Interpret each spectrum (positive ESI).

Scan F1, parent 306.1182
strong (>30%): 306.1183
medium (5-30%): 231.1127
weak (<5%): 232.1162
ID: The ion is C12H20NO8+. This scan alone may not settle the call.

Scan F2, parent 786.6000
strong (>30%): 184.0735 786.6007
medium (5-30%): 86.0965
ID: The ion is C44H85NO8P+. Likely class: Glycerophospholipids.
Annotated peaks: 86.0965 C5H12N+; 184.0735 C5H15NO4P+; 786.6007 C44H85NO8P+ (precursor)

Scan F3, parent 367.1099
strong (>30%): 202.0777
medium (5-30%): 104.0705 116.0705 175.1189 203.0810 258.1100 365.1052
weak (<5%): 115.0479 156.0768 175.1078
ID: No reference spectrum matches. Formula: undetermined. Low-mass fragments fit 116.0705 C5H10NO2+, 104.0705 C4H10NO2+.

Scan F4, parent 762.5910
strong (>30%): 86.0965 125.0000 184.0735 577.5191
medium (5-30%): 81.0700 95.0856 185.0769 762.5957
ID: A weak lead: PC 34:1, C42H82NO8P, [M+H]+. What was isolated is the M+2 isotope of that ion.

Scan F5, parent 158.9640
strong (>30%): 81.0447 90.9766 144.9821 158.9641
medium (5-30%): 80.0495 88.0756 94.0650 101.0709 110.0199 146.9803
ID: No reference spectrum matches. Formula: undetermined.

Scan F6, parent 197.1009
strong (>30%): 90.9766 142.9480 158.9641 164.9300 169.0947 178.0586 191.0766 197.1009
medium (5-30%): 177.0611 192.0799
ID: The ion is C6H14N4NaO2+. This scan alone may not settle the call. Much of the strong signal is not assigned to this ion.

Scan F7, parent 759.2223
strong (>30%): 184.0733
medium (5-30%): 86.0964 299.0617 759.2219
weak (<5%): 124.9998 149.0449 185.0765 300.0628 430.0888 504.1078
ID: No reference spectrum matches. Formula: undetermined. Low-mass fragments fit 86.0964 C5H12N+.

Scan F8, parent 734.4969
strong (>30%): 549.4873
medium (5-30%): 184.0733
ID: Likely the lipid PS 32:1 (C38H72NO10P, [M+H]+).
Annotated peaks: 184.0733 C5H15NO4P+; 549.4873 C35H65O4+

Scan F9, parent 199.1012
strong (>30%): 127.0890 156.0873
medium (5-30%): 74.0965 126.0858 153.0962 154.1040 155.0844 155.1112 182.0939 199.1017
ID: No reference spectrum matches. Formula: undetermined. Losses from the precursor: CO2 to 155.1112.

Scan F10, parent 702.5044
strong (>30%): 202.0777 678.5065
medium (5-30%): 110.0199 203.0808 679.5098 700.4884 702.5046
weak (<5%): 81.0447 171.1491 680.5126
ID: The ion is C38H73NO8P+. This scan alone may not settle the call.

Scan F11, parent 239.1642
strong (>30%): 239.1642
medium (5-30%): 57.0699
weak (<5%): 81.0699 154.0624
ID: C14H23O3+; most likely C14H22O3 as [M+H]+. No structure assigned.
Annotated peaks: 57.0699 C4H9+; 81.0699 C6H9+; 154.0624 C8H10O3+•; 239.1642 C14H23O3+ (precursor)

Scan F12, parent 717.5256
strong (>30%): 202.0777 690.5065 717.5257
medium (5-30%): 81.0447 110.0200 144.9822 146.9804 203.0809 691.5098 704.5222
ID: Lipid PE 34:2 (C39H74NO8P, [M+H]+); chains and positions are not fixed. What was isolated is the M+1 isotope of that ion.

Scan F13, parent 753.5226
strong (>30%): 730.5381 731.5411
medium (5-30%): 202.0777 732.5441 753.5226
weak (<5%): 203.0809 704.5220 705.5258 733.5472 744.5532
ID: The ion is C40H76NNaO8P+. What was isolated is the M+1 isotope of that ion.

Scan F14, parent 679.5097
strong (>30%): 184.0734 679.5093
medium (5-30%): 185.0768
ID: Lipid PC 28:0 (C36H72NO8P, [M+H]+); chains and positions are not fixed. What was isolated is the M+1 isotope of that ion.

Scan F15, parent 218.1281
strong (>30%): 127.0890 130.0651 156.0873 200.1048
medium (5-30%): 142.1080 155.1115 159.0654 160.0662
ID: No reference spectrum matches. Formula: undetermined. Low-mass fragments fit 159.0654 C7H11O4+, 130.0651 C9H8N+. Often a marker: 130.0651 (indole methylene); isomers are possible.

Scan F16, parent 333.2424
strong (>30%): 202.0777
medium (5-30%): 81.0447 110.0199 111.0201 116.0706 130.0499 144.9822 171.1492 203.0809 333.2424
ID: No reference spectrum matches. Formula: undetermined. Low-mass fragments fit 171.1492 C9H19N2O+, 130.0499 C5H8NO3+, 116.0706 C5H10NO2+, 81.0447 C4H5N2+.

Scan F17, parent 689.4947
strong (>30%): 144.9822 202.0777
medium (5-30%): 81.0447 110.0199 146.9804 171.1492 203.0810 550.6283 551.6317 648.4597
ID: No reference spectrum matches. Formula: undetermined. Low-mass fragments fit 171.1492 C9H19N2O+, 81.0447 C4H5N2+.

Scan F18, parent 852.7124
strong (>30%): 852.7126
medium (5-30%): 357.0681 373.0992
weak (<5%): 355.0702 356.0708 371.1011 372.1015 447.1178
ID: Best ion formula, uncertain: C53H96NaO6+. What was isolated is the M+1 isotope of that ion.

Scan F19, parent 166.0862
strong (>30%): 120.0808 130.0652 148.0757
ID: C9H12NO2+; most likely C9H11NO2 as [M+H]+. No structure assigned.
Annotated peaks: 120.0808 C8H10N+; 130.0652 C9H8N+; 148.0757 C9H10NO+
Ranked candidates for C9H11NO2 [M+H]+: 2-(Ethylamino)benzoic acid, CCNc1ccccc1C(=O)O (37%); 2-(Dimethylamino)benzoic acid, CN(C)c1ccccc1C(=O)O (6%); something else (57%)

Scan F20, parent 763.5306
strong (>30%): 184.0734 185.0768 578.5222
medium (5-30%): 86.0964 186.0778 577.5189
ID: The ion is C40H77NO10P+. What was isolated is the M+1 isotope of that ion.

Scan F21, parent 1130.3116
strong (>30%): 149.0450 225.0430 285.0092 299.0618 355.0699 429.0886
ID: Likely siloxane background ion.

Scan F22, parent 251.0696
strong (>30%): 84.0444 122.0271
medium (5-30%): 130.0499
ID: Likely gamma-Glutamylcysteine, NC(CCC(=O)NC(CS)C(=O)O)C(=O)O (C8H14N2O5S, [M+H]+).
Annotated peaks: 84.0444 C4H6NO+; 122.0271 C3H8NO2S+; 130.0499 C5H8NO3+
Ranked candidates for C8H14N2O5S [M+H]+: gamma-Glutamylcysteine, NC(CCC(=O)NC(CS)C(=O)O)C(=O)O (79%); something else (21%)

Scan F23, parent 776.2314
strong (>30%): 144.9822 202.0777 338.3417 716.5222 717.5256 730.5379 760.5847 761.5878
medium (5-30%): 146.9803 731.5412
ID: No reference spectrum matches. Formula: undetermined.

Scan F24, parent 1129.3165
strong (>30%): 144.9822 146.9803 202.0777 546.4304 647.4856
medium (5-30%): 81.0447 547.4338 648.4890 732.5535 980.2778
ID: Likely siloxane background ion. This scan alone may not settle the call.

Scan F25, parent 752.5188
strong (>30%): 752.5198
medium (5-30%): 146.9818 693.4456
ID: A weak lead: PC 32:2, C40H76NO8P, [M+Na]+.
Annotated peaks: 146.9818 C2H5NaO4P+; 693.4456 C37H67NaO8P+; 752.5198 C40H76NNaO8P+ (precursor)

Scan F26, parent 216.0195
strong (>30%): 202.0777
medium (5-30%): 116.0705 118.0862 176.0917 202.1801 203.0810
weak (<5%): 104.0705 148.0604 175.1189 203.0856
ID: The ion is C6H8NaO7+. What was isolated is the M+1 isotope of that ion.

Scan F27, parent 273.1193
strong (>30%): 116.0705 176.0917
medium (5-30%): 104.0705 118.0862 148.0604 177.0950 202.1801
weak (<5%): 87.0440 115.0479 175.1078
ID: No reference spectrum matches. Formula candidates: C10H17N4O5+, score 0.70. Top candidate: [M+H]+ of C10H16N4O5. Assuming C10H17N4O5+: fragments: 176.0917 C7H14NO4+, 175.1078 C7H15N2O3+, 148.0604 C5H10NO4+, 118.0862 C5H12NO2+, 116.0705 C5H10NO2+, 104.0705 C4H10NO2+.
